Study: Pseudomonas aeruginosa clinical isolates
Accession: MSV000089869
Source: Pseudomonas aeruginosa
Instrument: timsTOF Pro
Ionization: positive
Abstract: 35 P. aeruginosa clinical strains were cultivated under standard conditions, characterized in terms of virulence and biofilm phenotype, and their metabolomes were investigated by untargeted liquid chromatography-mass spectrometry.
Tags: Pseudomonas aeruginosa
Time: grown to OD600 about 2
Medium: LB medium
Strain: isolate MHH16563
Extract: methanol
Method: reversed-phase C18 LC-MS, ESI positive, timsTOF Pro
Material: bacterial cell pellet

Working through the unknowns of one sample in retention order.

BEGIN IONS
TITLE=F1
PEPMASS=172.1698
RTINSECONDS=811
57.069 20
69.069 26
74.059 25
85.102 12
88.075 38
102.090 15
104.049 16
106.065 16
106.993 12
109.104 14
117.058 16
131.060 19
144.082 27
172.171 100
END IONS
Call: C10H22NO+; most likely C10H21NO as [M+H]+. No structure assigned.

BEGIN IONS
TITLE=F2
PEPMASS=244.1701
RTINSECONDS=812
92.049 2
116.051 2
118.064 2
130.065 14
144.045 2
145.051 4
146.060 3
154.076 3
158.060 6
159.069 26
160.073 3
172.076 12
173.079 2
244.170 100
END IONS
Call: Likely HHQ, CCCCCCCc1cc(=O)c2ccccc2[nH]1 (C16H21NO, [M+H]+). Class: Quinolines and derivatives.
Peak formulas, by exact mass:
- m/z 244.170 C16H22NO+ precursor
- m/z 172.076 C11H10NO+ (loss of C5H12)
- m/z 159.069 C10H9NO+•
- m/z 158.060 C10H8NO+ (loss of C6H14)
- m/z 146.060 C9H8NO+ (loss of C7H14)
- m/z 144.045 C9H6NO+
- m/z 130.065 C9H8N+
- m/z 92.049 C6H6N+
Chance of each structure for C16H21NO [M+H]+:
- HHQ, CCCCCCCc1cc(=O)c2ccccc2[nH]1 0.84
- something else 0.16

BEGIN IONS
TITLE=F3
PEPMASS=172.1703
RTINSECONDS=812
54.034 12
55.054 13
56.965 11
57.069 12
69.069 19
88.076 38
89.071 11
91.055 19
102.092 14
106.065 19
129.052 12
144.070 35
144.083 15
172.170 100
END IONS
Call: Ion formula C10H22NO+; adduct and structure open. This scan alone may not settle the call.

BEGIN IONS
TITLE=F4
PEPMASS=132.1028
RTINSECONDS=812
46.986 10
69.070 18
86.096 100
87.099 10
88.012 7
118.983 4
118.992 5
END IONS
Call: Tentatively Isoleucine, CCC(C)C(N)C(=O)O or a related isomer (C6H13NO2, [M+H]+). Class: Carboxylic acids and derivatives.
Peak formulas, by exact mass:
- m/z 86.096 C5H12N+ (loss of CH2O2)
- m/z 69.070 C5H9+ (loss of CH5NO2)
Chance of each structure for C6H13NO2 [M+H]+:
- Isoleucine, CCC(C)C(N)C(=O)O 0.55
- something else 0.45

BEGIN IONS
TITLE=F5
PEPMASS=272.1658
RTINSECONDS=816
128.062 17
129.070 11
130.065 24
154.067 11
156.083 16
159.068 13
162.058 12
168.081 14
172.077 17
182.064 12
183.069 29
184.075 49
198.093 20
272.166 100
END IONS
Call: By mass alone: 130.065 C9H8N+, 129.070 C10H9+. Formula: undetermined. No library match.

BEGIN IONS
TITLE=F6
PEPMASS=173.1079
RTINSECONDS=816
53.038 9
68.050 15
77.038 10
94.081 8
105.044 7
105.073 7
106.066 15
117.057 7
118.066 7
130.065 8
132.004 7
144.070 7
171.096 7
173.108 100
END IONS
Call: Best ion formula, uncertain: C11H13N2+.

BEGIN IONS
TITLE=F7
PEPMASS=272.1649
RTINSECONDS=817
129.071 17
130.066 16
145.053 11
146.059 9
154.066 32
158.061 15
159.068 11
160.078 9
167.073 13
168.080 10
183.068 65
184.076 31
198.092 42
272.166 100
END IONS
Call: By mass alone: 129.071 C10H9+. Formula: undetermined. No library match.

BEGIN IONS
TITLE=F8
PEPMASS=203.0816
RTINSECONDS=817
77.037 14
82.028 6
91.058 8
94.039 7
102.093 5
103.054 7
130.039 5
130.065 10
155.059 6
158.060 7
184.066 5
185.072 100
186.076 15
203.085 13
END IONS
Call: Likely Vasicinone, O=c1c2ccccc2nc2n1CCC2O (C11H10N2O2, [M+H]+). Class: Diazanaphthalenes. This scan alone may not settle the call.
Peak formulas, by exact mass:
- m/z 185.072 C11H9N2O+ (loss of H2O)
- m/z 158.060 C10H8NO+ (loss of CH3NO)
- m/z 130.065 C9H8N+ (loss of C2H3NO2)
- m/z 103.054 C8H7+
Chance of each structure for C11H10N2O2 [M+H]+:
- Vasicinone, O=c1c2ccccc2nc2n1CCC2O 0.81
- something else 0.19

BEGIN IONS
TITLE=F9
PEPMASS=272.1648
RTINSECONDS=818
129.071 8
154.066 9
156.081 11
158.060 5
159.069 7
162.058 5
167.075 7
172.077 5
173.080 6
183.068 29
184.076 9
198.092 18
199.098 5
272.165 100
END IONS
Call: Ranked ion formulas (unconfirmed): C17H22NO2+, score 0.83. Top candidate: [M+H]+ of C17H21NO2. If C17H22NO2+: main product ions: 198.092 C13H12NO+, 184.076 C12H10NO+, 172.077 C11H10NO+, 158.060 C10H8NO+, 156.081 C11H10N+, 154.066 C11H8N+, 129.071 C10H9+. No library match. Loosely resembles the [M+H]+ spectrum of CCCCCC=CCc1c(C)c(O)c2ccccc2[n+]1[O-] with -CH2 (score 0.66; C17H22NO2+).

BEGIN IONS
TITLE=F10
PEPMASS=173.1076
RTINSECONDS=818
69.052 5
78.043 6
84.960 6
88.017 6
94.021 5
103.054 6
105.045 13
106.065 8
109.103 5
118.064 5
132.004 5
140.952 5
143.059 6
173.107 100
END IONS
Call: Best ion formula, uncertain: C11H13N2+.

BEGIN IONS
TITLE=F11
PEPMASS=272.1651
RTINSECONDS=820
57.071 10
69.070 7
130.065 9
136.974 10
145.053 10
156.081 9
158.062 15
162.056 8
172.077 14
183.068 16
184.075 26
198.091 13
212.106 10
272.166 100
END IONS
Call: By mass alone: 156.081 C11H10N+, 130.065 C9H8N+, 69.070 C5H9+. Formula: undetermined. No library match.

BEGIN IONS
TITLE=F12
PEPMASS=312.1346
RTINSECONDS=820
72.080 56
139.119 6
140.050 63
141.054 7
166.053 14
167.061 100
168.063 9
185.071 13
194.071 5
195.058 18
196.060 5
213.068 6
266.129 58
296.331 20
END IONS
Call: [M+H]+ of C17H17N3O3; best candidate, uncertain: CC(C)C(NC(=O)c1cc2c(cn1)[nH]c1ccccc12)C(=O)O.
Peak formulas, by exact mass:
- m/z 266.129 C16H16N3O+ (loss of CH2O2)
- m/z 194.071 C12H8N3+
- m/z 185.071 C11H9N2O+
- m/z 167.061 C11H7N2+
- m/z 166.053 C11H6N2+•
- m/z 140.050 C10H6N+
- m/z 72.080 C4H10N+
Chance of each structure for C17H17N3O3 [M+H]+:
- CC(C)C(NC(=O)c1cc2c(cn1)[nH]c1ccccc12)C(=O)O 0.52
- something else 0.48

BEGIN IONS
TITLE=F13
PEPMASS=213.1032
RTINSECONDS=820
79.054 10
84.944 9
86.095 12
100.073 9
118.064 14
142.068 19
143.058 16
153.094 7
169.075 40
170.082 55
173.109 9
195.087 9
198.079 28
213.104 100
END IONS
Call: Ion formula C13H13N2O+; adduct and structure open. This scan alone may not settle the call.

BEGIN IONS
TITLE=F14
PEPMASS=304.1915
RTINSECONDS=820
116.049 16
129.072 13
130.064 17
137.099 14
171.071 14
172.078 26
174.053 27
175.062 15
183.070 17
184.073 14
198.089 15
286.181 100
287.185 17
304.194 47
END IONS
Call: Best ion formula, uncertain: C18H26NO3+.

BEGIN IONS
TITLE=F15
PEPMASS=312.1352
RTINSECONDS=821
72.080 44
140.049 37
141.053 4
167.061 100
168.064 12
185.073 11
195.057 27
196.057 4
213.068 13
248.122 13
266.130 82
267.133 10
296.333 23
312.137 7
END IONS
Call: C17H18N3O3+; most likely C17H17N3O3 as [M+H]+. No structure assigned. This scan alone may not settle the call.
Peak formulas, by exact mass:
- m/z 312.137 C17H18N3O3+ precursor
- m/z 266.130 C16H16N3O+ (loss of CH2O2)
- m/z 167.061 C11H7N2+
- m/z 140.049 C10H6N+
- m/z 72.080 C4H10N+
Chance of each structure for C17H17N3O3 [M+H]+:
- CC(C)C(NC(=O)c1cc2c(cn1)[nH]c1ccccc12)C(=O)O 0.11
- something else 0.89

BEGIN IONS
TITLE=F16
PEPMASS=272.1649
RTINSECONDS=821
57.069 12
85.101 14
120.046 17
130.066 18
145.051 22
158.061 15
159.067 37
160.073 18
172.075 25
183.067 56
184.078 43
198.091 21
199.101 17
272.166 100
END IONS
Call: Ion formula C17H22NO2+; adduct and structure open.

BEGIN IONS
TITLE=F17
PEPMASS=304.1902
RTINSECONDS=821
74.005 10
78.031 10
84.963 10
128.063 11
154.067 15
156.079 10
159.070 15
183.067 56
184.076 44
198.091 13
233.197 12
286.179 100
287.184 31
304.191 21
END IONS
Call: Losses from the precursor: H2O to 286.179. Formula: undetermined. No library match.

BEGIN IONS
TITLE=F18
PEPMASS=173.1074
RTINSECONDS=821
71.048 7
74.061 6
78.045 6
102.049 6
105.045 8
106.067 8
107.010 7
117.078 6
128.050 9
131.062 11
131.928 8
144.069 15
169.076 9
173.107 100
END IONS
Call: Best ion formula, uncertain: C11H13N2+.

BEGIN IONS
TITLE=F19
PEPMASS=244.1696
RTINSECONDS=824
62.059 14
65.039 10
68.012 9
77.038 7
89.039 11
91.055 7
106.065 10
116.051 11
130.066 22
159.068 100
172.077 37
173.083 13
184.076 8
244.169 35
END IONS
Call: C16H22NO+; most likely C16H21NO as [M+H]+. No structure assigned. Class: Quinolines and derivatives.
Peak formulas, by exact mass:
- m/z 244.169 C16H22NO+ precursor
- m/z 172.077 C11H10NO+ (loss of C5H12)
- m/z 159.068 C10H9NO+•
- m/z 116.051 C8H6N+
- m/z 106.065 C7H8N+
- m/z 91.055 C7H7+
- m/z 89.039 C7H5+
- m/z 77.038 C6H5+
- m/z 65.039 C5H5+
- m/z 62.059 C2H8NO+
Chance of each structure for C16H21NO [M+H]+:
- HHQ, CCCCCCCc1cc(=O)c2ccccc2[nH]1 0.30
- 2-(5-methylhexyl)-1H-quinolin-4-one, CC(C)CCCCc1cc(=O)c2ccccc2[nH]1 0.19
- something else 0.51

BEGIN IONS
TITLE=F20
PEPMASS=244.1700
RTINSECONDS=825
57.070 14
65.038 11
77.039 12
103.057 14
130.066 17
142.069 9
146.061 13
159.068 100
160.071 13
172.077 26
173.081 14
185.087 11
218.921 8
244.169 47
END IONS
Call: C16H22NO+; most likely C16H21NO as [M+H]+. No structure assigned. Class: Quinolines and derivatives.
Peak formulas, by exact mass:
- m/z 244.169 C16H22NO+ precursor
- m/z 172.077 C11H10NO+ (loss of C5H12)
- m/z 159.068 C10H9NO+•
- m/z 146.061 C9H8NO+ (loss of C7H14)
- m/z 77.039 C6H5+
- m/z 57.070 C4H9+
Chance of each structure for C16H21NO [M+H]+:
- HHQ, CCCCCCCc1cc(=O)c2ccccc2[nH]1 0.10
- 2-(5-methylhexyl)-1H-quinolin-4-one, CC(C)CCCCc1cc(=O)c2ccccc2[nH]1 0.06
- something else 0.84

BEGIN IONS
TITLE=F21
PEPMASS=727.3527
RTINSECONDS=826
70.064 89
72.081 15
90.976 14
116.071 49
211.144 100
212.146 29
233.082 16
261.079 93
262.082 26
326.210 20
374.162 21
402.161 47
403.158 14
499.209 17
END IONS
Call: By mass alone: 116.071 C5H10NO2+, 72.081 C4H10N+. Formula: undetermined. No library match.

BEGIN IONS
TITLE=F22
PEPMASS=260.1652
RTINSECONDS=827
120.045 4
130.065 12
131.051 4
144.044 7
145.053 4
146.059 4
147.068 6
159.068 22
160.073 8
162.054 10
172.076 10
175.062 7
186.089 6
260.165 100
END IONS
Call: C16H22NO2+; most likely C16H21NO2 as [M+H]+. No structure assigned. Class: Quinolines and derivatives.
Peak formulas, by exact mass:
- m/z 260.165 C16H22NO2+ precursor
- m/z 175.062 C10H9NO2+•
- m/z 172.076 C11H10NO+ (loss of C5H12O)
- m/z 162.054 C9H8NO2+ (loss of C7H14)
- m/z 159.068 C10H9NO+•
- m/z 147.068 C9H9NO+•
- m/z 145.053 C9H7NO+•
- m/z 144.044 C9H6NO+
- m/z 130.065 C9H8N+
- m/z 120.045 C7H6NO+

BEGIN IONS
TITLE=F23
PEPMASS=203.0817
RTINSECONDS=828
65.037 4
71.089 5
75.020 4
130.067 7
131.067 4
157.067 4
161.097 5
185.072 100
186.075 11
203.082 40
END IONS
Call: [M+H]+ of C11H10N2O2; best candidate, uncertain: Vasicinone, O=c1c2ccccc2nc2n1CCC2O. This scan alone may not settle the call.
Peak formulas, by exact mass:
- m/z 203.082 C11H11N2O2+ precursor
- m/z 185.072 C11H9N2O+ (loss of H2O)
Chance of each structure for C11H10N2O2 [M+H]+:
- Vasicinone, O=c1c2ccccc2nc2n1CCC2O 0.57
- something else 0.43

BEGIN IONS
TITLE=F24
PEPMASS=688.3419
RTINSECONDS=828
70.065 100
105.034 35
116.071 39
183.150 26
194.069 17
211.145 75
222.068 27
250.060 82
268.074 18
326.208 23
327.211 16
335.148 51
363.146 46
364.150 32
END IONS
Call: By mass alone: 116.071 C5H10NO2+, 70.065 C4H8N+. Formula: undetermined. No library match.

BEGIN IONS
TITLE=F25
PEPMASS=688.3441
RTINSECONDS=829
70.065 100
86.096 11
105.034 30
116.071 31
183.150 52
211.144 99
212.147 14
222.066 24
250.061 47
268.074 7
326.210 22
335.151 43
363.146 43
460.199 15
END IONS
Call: By mass alone: 116.071 C5H10NO2+, 86.096 C5H12N+, 70.065 C4H8N+. Ranked ion formulas (unconfirmed): C35H50N3O11+, score 0.08. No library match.

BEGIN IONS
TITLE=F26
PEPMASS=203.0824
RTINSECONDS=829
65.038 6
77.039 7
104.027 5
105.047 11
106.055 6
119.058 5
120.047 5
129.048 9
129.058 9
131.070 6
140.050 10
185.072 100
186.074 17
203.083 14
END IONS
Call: [M+H]+ of C11H10N2O2; best candidate, uncertain: Vasicinone, O=c1c2ccccc2nc2n1CCC2O. This scan alone may not settle the call.
Peak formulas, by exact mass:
- m/z 203.083 C11H11N2O2+ precursor
- m/z 185.072 C11H9N2O+ (loss of H2O)
- m/z 140.050 C10H6N+ (loss of CH5NO2)
- m/z 77.039 C6H5+
- m/z 65.038 C5H5+
Chance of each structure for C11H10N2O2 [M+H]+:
- Vasicinone, O=c1c2ccccc2nc2n1CCC2O 0.53
- something else 0.47

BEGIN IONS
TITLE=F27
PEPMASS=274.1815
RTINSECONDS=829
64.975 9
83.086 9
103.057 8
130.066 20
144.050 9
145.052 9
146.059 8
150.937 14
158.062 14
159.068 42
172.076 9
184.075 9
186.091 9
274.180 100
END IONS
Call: Ion formula C17H24NO2+; adduct and structure open. This scan alone may not settle the call.

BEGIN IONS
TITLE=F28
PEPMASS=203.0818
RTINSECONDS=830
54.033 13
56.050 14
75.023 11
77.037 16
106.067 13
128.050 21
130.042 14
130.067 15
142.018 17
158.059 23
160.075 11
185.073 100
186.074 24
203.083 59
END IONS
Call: Ion formula C11H11N2O2+; adduct and structure open.

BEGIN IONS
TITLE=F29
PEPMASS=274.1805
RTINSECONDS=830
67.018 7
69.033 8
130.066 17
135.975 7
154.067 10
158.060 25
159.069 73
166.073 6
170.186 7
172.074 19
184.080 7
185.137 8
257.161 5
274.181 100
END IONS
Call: C17H24NO2+; most likely C17H23NO2 as [M+H]+. No structure assigned.
